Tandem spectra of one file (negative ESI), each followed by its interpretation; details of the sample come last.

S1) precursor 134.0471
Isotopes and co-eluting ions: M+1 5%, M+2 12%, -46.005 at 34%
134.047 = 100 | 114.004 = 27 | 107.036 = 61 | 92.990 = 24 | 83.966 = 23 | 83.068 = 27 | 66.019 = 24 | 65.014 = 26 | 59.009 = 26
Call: Ion formula C5H4N5-; adduct and structure open. tR 534 s. CE 35.

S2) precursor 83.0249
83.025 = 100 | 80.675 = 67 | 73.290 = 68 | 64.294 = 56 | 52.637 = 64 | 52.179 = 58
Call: Best ion formula, uncertain: C3H3N2O-. A better scan would help confirm this. Much of the strong signal is not assigned to this ion. tR 533 s. CE 35.

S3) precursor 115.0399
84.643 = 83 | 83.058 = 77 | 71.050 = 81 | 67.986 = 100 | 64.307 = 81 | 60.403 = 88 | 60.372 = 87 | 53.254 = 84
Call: C5H7O3-; most likely C5H8O3 as [M-H]-. No structure assigned. Much of the strong signal is not assigned to this ion. The spectrum may be mixed. tR 534 s. CE 35.

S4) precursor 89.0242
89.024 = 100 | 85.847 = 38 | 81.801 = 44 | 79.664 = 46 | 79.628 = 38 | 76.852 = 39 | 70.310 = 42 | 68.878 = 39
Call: Ion formula C3H5O3-; adduct and structure open. A better scan would help confirm this. Much of the strong signal is not assigned to this ion. tR 533 s. CE 35.

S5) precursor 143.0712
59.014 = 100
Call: C7H11O3-; most likely C7H12O3 as [M-H]-. No structure assigned. The spectrum may be mixed. tR 530 s. CE 35.
Assigned peaks: 59.014 C2H3O2- (loss of C5H8O)

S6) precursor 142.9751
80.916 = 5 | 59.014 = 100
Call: Best ion formula, uncertain: C2H4ClO5-. This ion alone may not settle the call. The spectrum may be mixed. tR 533 s. CE 35.

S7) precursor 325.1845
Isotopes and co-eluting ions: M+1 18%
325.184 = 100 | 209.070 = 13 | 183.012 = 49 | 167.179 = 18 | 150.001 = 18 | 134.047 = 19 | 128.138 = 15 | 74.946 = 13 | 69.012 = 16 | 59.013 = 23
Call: Best ion formula, uncertain: C18H29O3S-. tR 531 s. CE 35.

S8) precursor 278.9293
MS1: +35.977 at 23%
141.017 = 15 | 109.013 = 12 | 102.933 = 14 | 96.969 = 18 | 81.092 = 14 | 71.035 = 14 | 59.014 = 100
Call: Reads as salt cluster ion (C4H6O8ClNaK-). A better scan would help confirm this. tR 538 s. CE 35.

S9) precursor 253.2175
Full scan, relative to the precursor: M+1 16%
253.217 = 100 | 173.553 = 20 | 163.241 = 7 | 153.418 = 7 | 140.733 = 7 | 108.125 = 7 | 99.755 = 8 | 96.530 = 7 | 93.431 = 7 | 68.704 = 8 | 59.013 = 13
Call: Best ion formula, uncertain: C16H29O2-. A better scan would help confirm this. tR 530 s. CE 35.

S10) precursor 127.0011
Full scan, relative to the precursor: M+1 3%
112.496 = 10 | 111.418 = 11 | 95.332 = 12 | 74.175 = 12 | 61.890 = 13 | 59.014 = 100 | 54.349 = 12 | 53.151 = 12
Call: C3H4NaO4-; most likely C3H6O4 as [M+Na-2H]-. No structure assigned. This ion alone may not settle the call. tR 537 s. CE 35.
Assigned peaks: 59.014 C2H3O2- (loss of CHNaO2)

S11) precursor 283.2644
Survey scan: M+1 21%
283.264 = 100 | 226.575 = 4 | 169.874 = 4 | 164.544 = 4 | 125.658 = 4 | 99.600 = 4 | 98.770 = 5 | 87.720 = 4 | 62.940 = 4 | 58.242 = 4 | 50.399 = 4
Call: Best ion formula, uncertain: C18H35O2-. A better scan would help confirm this. tR 530 s. CE 35.

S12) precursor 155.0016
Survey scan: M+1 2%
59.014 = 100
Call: Best ion formula, uncertain: C3H7O5S-. The call may need more than this one scan. tR 532 s. CE 35.
Candidates for C3H8O5S [M-H]-, with the chance of each: LLQ, O=S(=O)(O)CC(O)CO, p=45%; 2,2-dihydroxypropane-1-sulfonic acid, CC(O)(O)CS(=O)(=O)O, p=3%; none of these, p=52%
Assigned peaks: 59.014 C2H3O2- (loss of CH4O3S)

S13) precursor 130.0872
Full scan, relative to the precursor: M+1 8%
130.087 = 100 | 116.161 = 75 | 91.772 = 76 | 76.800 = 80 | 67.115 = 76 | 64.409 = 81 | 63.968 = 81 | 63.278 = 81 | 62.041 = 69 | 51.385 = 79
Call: Ion formula C6H12NO2-; adduct and structure open. A better scan would help confirm this. Much of the strong signal is not assigned to this ion. tR 532 s. CE 35.

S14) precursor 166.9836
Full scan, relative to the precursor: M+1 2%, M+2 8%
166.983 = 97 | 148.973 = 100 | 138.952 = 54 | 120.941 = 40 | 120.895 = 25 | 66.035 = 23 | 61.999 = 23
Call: Likely inorganic or metal-containing ion. A better scan would help confirm this. tR 532 s. CE 35.

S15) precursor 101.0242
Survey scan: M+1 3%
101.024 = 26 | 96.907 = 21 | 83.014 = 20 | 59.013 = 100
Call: C4H5O3-; most likely C4H6O3 as [M-H]-. No structure assigned. tR 537 s. CE 35.
Candidates for C4H6O3 [M-H]-, with the chance of each: Acetic anhydride, CC(=O)OC(C)=O, p=22%; 2,3-dihydroxybut-3-enal, C=C(O)C(O)C=O, p=3%; cyclobut-2-ene-1,1,3-triol, OC1=CC(O)(O)C1, p=3%; none of these, p=72%
Assigned peaks: 59.013 C2H3O2- (loss of C2H2O); 83.014 C4H3O2- (loss of H2O); 101.024 precursor

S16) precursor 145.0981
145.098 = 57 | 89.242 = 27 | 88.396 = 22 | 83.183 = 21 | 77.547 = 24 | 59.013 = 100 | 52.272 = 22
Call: Ion formula C6H13N2O2-; adduct and structure open. A better scan would help confirm this. tR 530 s. CE 35.

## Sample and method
Organism: Vibrio cholerae
MS platform: Thermo Fusion Orbitrap
Method: hilic neg
Material: bacterial cells
Strain: N16961 background
Dataset: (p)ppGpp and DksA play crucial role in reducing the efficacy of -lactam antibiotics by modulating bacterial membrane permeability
